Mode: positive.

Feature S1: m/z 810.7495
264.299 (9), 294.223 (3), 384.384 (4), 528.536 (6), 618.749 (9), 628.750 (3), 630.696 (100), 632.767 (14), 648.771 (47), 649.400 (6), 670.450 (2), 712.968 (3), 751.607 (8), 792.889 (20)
Best ion formula, uncertain: C50H100NO6+. RT = 4279 s

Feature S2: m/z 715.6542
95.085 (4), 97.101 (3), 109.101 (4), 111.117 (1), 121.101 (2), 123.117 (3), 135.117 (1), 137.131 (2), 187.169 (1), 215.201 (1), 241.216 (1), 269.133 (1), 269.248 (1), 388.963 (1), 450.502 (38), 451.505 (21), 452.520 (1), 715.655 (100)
Fragments with one fitting formula: 123.117 C9H15+, 109.101 C8H13+, 97.101 C7H13+, 95.085 C7H11+. RT = 4311 s

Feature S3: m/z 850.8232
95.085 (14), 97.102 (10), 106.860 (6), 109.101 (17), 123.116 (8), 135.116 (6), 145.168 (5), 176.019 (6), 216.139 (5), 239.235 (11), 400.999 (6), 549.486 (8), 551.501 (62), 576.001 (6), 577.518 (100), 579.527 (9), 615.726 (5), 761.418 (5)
Fragments with one fitting formula: 135.116 C10H15+, 123.116 C9H15+, 109.101 C8H13+, 97.102 C7H13+, 95.085 C7H11+. RT = 4315 s

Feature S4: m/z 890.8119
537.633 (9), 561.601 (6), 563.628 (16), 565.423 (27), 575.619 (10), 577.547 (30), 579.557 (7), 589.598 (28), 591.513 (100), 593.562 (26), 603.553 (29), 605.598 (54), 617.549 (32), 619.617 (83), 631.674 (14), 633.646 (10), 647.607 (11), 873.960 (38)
Best ion formula, uncertain: C56H108NO6+. RT = 4320 s

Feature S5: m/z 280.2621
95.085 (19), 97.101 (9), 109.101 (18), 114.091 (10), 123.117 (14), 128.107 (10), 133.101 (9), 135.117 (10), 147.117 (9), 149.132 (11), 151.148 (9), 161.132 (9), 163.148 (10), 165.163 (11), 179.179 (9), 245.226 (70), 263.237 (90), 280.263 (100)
A weak lead: FA 18:2 amide, C18H33NO, [M+H]+. Estimated probability 0.67. RT = 4320 s

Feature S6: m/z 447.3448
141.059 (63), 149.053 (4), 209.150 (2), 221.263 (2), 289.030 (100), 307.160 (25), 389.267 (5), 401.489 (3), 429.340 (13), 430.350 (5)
Best ion formula, uncertain: C28H47O4+. Some main peaks are unassigned, so the spectrum may be mixed. RT = 4324 s

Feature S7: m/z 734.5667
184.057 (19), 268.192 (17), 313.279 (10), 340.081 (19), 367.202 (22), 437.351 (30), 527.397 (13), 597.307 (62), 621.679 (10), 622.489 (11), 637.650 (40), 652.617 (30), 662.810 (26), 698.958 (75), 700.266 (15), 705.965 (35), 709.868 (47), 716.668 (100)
Composition C40H81NO8P+; not identified further. RT = 4366 s

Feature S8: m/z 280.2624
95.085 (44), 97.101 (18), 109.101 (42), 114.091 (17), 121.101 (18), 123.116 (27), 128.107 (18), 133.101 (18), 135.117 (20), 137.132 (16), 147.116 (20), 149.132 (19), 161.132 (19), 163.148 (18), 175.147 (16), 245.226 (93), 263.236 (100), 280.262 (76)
Probably FA 18:2 amide, C18H33NO, as [M+H]+. Estimated probability 0.77. RT = 4383 s

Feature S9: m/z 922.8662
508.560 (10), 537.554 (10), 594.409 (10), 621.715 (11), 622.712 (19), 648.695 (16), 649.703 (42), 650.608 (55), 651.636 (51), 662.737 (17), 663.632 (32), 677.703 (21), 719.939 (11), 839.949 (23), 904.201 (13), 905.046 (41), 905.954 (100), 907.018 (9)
Best ion formula, uncertain: C58H114NO6+. The selected precursor is its M+2 isotope peak. RT = 4385 s

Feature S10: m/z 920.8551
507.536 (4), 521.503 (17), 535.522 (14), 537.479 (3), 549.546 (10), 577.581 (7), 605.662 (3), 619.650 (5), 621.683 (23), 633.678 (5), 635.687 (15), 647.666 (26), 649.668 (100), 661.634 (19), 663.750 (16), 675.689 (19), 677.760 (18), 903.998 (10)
Best ion formula, uncertain: C58H114NO6+. This scan alone may not settle the call. RT = 4391 s

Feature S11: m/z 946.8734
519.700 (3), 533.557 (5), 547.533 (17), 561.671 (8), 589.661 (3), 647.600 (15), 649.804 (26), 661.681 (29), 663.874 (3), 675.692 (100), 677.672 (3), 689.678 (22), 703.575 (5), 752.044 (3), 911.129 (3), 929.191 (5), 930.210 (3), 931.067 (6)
Best ion formula, uncertain: C60H116NO6+. RT = 4407 s

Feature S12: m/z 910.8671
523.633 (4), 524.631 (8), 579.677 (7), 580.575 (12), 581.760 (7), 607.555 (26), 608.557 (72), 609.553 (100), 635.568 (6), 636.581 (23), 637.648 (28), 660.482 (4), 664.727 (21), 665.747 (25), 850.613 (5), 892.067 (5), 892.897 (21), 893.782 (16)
Best ion formula, uncertain: C57H114NO6+. The selected precursor is its M+2 isotope peak. RT = 4416 s

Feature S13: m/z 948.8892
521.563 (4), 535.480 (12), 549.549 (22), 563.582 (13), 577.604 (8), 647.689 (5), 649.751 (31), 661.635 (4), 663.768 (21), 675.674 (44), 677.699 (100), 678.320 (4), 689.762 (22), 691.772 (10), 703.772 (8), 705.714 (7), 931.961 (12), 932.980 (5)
Best ion formula, uncertain: C60H118NO6+. RT = 4427 s

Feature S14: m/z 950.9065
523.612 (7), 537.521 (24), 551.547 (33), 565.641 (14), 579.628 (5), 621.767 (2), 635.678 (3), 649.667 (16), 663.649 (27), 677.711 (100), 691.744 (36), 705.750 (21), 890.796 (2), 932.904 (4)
Best ion formula, uncertain: C60H120NO6+. RT = 4460 s

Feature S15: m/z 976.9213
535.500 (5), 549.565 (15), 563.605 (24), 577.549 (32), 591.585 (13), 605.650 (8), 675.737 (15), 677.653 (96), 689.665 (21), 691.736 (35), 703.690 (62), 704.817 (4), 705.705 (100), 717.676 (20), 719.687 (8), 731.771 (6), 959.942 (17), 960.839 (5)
Best ion formula, uncertain: C62H122NO6+. RT = 4461 s

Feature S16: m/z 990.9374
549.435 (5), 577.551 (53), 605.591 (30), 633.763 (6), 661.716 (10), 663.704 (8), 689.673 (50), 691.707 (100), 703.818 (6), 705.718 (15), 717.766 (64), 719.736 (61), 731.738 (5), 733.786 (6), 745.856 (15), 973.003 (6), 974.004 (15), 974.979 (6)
Best ion formula, uncertain: C63H124NO6+. RT = 4479 s

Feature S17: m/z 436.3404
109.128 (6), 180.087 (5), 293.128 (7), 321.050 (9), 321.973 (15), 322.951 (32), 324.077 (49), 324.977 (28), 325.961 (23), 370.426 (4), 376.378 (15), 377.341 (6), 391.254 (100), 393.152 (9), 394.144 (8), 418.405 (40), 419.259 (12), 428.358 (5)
Best ion formula, uncertain: C26H46NO4+. Some main peaks are unassigned, so the spectrum may be mixed. RT = 4565 s

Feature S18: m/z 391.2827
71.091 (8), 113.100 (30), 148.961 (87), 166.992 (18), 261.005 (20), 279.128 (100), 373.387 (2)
Best ion formula, uncertain: C24H39O4+. Some main peaks are unassigned, so the spectrum may be mixed. RT = 4618 s

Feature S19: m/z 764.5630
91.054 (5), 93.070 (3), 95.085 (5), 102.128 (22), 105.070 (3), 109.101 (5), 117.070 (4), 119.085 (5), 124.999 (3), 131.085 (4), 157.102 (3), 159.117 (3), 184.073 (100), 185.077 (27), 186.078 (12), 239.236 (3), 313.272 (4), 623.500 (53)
Fragments with one fitting formula: 109.101 C8H13+, 102.128 C6H16N+, 95.085 C7H11+. RT = 4649 s

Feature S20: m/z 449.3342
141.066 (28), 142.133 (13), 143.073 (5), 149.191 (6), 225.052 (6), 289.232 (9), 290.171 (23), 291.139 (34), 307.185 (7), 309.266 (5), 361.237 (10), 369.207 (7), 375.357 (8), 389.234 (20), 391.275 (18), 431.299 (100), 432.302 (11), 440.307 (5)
Fragments with one fitting formula: 142.133 C7H16N3+, 141.066 C6H9N2O2+. RT = 4697 s

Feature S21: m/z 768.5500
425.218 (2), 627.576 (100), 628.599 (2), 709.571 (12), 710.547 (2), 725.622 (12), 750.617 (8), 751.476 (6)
Best ion formula, uncertain: C43H79NO8P+. This scan alone may not settle the call. RT = 4766 s

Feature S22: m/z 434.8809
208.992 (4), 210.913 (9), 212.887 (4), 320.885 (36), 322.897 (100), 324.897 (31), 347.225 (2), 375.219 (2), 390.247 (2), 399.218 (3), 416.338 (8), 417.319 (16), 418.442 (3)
Reads as inorganic or metal-containing ion. This scan alone may not settle the call. Estimated probability 0.78. RT = 4953 s

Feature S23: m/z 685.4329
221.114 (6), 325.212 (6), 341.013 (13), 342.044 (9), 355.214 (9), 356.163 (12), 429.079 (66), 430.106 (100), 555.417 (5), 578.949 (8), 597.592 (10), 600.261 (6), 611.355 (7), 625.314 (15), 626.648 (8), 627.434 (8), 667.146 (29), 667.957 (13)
Composition C42H63NaO4P+; not identified further. This ion alone may not settle the call. RT = 5000 s

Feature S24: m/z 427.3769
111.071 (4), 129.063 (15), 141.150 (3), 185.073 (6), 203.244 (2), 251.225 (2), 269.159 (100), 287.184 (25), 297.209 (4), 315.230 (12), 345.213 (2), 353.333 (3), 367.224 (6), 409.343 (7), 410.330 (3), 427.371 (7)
Composition C26H51O4+; not identified further. This scan alone may not settle the call. Some main peaks are unassigned, so the spectrum may be mixed. RT = 5042 s

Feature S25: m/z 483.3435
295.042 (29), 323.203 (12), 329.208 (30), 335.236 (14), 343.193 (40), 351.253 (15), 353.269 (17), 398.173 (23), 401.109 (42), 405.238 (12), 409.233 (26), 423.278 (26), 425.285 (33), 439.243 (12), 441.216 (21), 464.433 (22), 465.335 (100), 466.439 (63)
Precursor loses H2O to 465.335. RT = 5068 s

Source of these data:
Organism or sample type: Mus musculus
Instrument: LTQ Orbitrap Velos
Preparation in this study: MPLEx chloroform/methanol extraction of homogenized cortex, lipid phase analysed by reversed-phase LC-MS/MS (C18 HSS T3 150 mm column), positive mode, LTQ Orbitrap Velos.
Time: 4 days
Treatment: West Nile virus E218A mutant
Material: brain cortex
Strain: C57BL/6J
Method: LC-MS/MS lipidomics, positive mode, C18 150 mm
Extract: MPLEx chloroform/methanol, lipid phase
Dataset: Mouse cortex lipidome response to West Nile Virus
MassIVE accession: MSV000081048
